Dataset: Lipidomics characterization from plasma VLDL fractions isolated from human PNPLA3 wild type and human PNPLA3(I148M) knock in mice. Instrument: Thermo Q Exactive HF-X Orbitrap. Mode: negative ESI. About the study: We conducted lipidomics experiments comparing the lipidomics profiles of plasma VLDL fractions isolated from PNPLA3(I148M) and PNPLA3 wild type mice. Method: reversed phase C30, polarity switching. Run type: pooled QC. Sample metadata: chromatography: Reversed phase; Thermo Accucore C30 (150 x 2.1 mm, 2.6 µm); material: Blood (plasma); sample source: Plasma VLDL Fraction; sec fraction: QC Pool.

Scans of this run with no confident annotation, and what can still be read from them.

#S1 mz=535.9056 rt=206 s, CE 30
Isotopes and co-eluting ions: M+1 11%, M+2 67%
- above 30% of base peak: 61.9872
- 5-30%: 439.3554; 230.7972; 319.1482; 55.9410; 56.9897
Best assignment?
Likely inorganic or metal-containing ion.

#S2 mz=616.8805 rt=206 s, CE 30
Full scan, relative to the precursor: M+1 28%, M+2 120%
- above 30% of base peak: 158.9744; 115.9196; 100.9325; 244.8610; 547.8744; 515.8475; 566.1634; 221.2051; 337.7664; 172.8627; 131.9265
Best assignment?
Likely inorganic or metal-containing ion.

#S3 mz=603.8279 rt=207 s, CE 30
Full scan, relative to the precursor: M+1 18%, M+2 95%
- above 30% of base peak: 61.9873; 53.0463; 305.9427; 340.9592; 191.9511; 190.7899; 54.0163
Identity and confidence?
Likely inorganic or metal-containing ion.

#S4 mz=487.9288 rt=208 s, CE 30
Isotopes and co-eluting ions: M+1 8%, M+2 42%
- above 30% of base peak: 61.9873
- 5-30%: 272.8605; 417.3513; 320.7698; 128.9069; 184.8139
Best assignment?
Likely inorganic or metal-containing ion.

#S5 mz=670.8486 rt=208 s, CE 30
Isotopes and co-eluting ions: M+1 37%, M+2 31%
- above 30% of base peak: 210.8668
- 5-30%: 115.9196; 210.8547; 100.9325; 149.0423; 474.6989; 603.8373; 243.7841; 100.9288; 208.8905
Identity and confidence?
Likely inorganic or metal-containing ion.

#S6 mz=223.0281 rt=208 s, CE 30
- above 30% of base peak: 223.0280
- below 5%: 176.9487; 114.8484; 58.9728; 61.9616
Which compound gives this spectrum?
Likely inorganic or metal-containing ion.

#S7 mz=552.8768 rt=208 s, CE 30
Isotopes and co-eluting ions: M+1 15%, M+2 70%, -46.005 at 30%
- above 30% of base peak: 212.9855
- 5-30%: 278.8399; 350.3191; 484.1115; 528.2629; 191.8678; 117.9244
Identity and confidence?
Likely inorganic or metal-containing ion.

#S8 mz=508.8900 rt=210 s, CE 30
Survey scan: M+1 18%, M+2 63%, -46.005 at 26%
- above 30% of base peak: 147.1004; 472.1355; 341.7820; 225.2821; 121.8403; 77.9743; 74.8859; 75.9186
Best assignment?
Likely inorganic or metal-containing ion.

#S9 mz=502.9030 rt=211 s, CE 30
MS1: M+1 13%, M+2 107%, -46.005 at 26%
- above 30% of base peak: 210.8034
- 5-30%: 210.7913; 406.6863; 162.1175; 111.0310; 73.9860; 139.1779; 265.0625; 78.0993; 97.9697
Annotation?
Likely inorganic or metal-containing ion.

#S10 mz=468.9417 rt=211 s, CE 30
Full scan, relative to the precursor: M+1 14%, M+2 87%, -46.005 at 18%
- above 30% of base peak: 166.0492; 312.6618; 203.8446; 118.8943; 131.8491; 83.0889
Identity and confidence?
Likely inorganic or metal-containing ion.

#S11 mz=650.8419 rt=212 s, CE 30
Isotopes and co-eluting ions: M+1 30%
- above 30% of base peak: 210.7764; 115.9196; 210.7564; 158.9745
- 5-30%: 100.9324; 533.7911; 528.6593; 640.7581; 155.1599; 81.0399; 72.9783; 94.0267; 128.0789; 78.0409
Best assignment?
Likely inorganic or metal-containing ion.

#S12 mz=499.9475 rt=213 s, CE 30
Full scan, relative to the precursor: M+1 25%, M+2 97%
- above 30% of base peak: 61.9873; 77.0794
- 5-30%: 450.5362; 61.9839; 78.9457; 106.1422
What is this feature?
Likely inorganic or metal-containing ion.

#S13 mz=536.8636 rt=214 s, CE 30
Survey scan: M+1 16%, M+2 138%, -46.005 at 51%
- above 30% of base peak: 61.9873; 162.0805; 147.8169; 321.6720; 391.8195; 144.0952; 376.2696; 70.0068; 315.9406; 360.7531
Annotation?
Likely inorganic or metal-containing ion.

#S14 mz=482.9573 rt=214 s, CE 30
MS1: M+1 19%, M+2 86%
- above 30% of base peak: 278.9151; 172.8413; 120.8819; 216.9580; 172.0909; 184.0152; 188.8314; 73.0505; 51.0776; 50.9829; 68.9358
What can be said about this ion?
Likely inorganic or metal-containing ion.

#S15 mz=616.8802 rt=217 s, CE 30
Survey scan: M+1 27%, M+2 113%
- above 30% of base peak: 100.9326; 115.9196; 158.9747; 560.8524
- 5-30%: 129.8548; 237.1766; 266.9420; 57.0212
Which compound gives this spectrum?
Likely inorganic or metal-containing ion.

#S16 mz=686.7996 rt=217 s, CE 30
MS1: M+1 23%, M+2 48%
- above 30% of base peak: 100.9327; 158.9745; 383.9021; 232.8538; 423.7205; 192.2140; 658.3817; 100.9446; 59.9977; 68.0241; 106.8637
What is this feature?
Likely inorganic or metal-containing ion.

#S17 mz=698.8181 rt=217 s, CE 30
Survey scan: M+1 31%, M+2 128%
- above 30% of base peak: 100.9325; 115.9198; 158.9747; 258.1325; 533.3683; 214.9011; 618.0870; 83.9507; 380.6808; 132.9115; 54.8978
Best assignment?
Likely inorganic or metal-containing ion.

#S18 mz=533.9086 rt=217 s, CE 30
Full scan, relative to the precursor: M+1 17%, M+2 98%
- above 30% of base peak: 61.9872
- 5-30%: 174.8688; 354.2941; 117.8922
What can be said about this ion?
Likely inorganic or metal-containing ion.

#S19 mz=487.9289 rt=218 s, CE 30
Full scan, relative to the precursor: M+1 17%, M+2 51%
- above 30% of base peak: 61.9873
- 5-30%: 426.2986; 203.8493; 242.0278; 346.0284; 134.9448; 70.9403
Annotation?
Likely inorganic or metal-containing ion.
